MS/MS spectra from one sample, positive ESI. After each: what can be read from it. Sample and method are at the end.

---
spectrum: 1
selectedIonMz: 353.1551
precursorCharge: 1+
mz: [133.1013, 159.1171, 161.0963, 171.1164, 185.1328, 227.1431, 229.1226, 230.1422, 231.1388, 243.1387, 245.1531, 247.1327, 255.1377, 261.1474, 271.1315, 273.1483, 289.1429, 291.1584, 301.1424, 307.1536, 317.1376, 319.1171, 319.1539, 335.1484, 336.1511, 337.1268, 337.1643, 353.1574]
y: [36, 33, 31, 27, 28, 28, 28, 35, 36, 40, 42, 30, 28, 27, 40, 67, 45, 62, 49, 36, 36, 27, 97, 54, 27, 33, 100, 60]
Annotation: Probably not a sample metabolite as such: calcium adduct ion, CaC12H29N2O7+. Confidence 0.67. Retention 5.9 min.

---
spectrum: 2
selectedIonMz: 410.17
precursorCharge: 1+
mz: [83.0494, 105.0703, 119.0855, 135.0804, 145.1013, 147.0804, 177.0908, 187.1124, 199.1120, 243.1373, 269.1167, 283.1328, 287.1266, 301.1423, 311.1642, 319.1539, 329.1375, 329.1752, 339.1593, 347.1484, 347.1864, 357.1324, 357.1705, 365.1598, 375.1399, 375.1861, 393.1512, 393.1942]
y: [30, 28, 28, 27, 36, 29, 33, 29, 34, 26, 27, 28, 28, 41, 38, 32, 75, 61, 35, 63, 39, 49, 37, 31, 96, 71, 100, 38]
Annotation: By mass alone: 145.1013 C11H13+, 135.0804 C9H11O+, 119.0855 C9H11+, 105.0703 C8H9+, 83.0494 C5H7O+. Retention 6.0 min.

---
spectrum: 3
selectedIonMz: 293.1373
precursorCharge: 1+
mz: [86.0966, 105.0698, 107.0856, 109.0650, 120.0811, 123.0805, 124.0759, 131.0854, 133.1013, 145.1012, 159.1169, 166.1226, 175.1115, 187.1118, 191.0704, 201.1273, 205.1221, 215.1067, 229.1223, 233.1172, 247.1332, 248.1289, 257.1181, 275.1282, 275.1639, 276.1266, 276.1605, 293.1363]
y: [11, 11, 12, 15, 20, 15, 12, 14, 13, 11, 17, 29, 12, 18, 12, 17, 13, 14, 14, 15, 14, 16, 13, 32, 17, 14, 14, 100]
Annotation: By mass alone: 159.1169 C12H15+, 145.1012 C11H13+, 133.1013 C10H13+, 131.0854 C10H11+, 124.0759 C7H10NO+, 123.0805 C8H11O+, 120.0811 C8H10N+, 109.0650 C7H9O+, 107.0856 C8H11+, 105.0698 C8H9+, 86.0966 C5H12N+. Often a marker: 120.0811 (phenylalanine immonium), 86.0966 (leucine or isoleucine immonium); isomers are possible. Retention 5.8 min.

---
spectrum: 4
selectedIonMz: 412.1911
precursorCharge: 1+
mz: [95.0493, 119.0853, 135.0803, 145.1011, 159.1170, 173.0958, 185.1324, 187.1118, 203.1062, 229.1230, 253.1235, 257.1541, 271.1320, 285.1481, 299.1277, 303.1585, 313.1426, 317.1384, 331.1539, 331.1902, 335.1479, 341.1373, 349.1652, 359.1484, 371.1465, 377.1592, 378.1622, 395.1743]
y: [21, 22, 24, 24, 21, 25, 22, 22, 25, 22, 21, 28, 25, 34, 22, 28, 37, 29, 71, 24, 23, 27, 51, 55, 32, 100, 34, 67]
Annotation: By mass alone: 159.1170 C12H15+, 145.1011 C11H13+, 135.0803 C9H11O+, 119.0853 C9H11+, 95.0493 C6H7O+. Retention 5.9 min.

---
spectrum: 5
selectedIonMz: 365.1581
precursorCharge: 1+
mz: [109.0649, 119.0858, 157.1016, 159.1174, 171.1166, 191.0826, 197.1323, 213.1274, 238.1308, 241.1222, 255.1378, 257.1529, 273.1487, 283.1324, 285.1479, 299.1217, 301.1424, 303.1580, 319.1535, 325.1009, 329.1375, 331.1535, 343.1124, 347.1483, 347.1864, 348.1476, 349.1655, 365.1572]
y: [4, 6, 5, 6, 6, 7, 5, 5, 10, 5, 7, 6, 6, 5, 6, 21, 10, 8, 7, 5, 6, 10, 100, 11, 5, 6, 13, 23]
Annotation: By mass alone: 171.1166 C13H15+, 159.1174 C12H15+, 157.1016 C12H13+, 119.0858 C9H11+. Retention 5.8 min.

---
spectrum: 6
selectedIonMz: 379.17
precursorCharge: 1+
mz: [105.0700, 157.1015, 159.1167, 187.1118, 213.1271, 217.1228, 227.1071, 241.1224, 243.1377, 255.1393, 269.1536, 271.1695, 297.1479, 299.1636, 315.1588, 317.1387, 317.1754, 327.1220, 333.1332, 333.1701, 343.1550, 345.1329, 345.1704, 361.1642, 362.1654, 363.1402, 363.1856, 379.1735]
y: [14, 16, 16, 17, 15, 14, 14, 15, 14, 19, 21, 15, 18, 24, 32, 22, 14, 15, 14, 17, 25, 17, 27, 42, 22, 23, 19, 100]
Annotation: Probably not a sample metabolite as such: calcium adduct ion, CaC15H33NO5S+. Confidence 0.52. Retention 5.8 min.

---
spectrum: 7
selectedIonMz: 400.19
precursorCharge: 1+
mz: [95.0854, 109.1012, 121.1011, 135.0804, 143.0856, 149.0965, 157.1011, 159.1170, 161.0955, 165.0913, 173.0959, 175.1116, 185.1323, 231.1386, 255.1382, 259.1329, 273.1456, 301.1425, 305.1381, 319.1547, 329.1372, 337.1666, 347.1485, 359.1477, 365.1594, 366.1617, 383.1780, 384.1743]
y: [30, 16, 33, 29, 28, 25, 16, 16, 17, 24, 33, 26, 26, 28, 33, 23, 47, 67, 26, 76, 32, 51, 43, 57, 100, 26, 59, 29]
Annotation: By mass alone: 159.1170 C12H15+, 157.1011 C12H13+, 149.0965 C10H13O+, 143.0856 C11H11+, 135.0804 C9H11O+, 121.1011 C9H13+, 109.1012 C8H13+, 95.0854 C7H11+. Retention 6.0 min.

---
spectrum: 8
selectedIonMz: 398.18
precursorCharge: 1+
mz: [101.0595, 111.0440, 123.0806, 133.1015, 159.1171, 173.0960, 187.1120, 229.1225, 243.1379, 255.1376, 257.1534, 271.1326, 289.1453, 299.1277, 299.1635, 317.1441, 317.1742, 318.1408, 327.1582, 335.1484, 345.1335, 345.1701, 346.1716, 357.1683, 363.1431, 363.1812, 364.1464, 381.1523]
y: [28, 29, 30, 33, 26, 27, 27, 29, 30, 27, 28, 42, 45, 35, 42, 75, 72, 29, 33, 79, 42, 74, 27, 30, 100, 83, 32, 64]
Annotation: By mass alone: 159.1171 C12H15+, 133.1015 C10H13+, 123.0806 C8H11O+, 111.0440 C6H7O2+, 101.0595 C5H9O2+. Retention 5.9 min.

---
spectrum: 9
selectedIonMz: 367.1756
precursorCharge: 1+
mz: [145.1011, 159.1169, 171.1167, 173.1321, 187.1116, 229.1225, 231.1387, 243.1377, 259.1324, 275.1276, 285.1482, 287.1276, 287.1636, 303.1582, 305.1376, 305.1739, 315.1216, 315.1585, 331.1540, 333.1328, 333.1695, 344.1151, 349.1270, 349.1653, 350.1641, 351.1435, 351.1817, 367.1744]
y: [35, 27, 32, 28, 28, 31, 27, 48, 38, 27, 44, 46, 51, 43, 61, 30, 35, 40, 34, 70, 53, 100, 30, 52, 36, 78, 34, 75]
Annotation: By mass alone: 173.1321 C13H17+, 171.1167 C13H15+, 159.1169 C12H15+, 145.1011 C11H13+. Retention 5.7 min.

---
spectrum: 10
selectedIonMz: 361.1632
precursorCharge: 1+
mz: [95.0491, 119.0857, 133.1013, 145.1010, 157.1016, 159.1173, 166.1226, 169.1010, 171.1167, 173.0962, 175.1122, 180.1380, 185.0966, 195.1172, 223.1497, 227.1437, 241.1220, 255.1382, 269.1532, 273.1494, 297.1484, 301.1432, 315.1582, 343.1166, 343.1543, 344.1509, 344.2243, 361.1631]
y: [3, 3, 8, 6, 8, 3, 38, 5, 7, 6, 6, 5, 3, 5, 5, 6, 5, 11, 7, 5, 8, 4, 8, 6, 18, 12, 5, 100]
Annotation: By mass alone: 171.1167 C13H15+, 169.1010 C13H13+, 166.1226 C10H16NO+, 159.1173 C12H15+, 157.1016 C12H13+, 145.1010 C11H13+, 133.1013 C10H13+, 119.0857 C9H11+, 95.0491 C6H7O+. Retention 5.7 min.

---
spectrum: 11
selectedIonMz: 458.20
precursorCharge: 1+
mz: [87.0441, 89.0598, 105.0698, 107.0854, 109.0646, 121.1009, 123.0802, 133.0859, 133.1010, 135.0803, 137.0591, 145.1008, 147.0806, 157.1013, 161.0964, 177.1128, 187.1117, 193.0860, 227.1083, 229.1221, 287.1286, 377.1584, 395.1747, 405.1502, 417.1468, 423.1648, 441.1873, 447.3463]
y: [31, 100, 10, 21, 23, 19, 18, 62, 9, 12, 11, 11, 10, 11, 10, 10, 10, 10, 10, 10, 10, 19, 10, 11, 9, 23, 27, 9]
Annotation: By mass alone: 157.1013 C12H13+, 145.1008 C11H13+, 135.0803 C9H11O+, 133.1010 C10H13+, 133.0859 C6H13O3+, 121.1009 C9H13+, 109.0646 C7H9O+, 107.0854 C8H11+, 105.0698 C8H9+, 89.0598 C4H9O2+, 87.0441 C4H7O2+. Often a marker: 133.0859 (polyethylene glycol unit), 89.0598 (polyethylene glycol unit); isomers are possible. Retention 5.9 min.

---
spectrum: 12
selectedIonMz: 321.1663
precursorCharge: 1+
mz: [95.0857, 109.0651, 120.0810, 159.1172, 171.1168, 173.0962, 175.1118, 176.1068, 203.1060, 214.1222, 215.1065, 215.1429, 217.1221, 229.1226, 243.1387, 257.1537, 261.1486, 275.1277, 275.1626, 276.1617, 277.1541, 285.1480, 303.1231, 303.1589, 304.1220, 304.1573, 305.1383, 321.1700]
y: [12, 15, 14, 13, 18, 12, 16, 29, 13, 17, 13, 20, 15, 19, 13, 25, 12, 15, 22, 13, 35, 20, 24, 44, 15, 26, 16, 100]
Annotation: By mass alone: 171.1168 C13H15+, 159.1172 C12H15+, 120.0810 C8H10N+, 109.0651 C7H9O+, 95.0857 C7H11+. Often a marker: 120.0810 (phenylalanine immonium); isomers are possible. Retention 5.7 min.

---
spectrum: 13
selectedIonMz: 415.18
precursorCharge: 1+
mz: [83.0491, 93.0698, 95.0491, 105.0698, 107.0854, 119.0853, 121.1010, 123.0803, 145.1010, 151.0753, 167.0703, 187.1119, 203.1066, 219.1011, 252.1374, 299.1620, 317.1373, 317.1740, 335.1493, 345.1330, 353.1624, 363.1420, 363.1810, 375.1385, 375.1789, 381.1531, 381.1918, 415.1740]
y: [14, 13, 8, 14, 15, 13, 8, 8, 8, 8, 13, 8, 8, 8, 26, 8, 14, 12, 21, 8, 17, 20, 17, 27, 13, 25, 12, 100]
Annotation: By mass alone: 145.1010 C11H13+, 123.0803 C8H11O+, 121.1010 C9H13+, 119.0853 C9H11+, 107.0854 C8H11+, 105.0698 C8H9+, 95.0491 C6H7O+, 93.0698 C7H9+, 83.0491 C5H7O+. Retention 5.9 min.

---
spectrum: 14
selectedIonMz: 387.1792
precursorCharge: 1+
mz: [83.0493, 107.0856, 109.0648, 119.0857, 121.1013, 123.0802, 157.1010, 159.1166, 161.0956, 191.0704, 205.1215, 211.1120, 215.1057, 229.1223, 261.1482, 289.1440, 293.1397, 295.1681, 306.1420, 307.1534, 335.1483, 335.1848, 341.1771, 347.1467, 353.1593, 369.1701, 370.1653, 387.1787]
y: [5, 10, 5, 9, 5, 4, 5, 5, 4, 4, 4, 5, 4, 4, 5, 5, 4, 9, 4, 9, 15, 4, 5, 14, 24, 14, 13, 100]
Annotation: By mass alone: 159.1166 C12H15+, 157.1010 C12H13+, 123.0802 C8H11O+, 121.1013 C9H13+, 119.0857 C9H11+, 109.0648 C7H9O+, 107.0856 C8H11+, 83.0493 C5H7O+. Retention 6.0 min.

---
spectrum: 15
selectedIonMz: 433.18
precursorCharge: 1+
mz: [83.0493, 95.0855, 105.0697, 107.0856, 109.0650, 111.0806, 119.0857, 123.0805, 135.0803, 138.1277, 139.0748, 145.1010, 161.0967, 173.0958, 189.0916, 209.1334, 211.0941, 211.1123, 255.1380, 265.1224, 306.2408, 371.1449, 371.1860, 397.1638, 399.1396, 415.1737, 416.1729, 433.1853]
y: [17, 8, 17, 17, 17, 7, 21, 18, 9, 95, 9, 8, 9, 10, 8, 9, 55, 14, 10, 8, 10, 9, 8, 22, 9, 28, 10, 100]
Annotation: By mass alone: 145.1010 C11H13+, 138.1277 C9H16N+, 135.0803 C9H11O+, 123.0805 C8H11O+, 119.0857 C9H11+, 111.0806 C7H11O+, 109.0650 C7H9O+, 107.0856 C8H11+, 105.0697 C8H9+, 95.0855 C7H11+, 83.0493 C5H7O+. Retention 5.8 min.

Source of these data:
Source given for the study: environmental samples
Instrument: Q Exactive
Preparation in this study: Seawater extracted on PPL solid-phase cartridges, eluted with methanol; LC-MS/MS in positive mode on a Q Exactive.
Sample: material: seawater dissolved organic matter; extract: PPL solid-phase extraction; method: positive mode
Project: Marine DOM Hawaii K-Bay Survey
Repository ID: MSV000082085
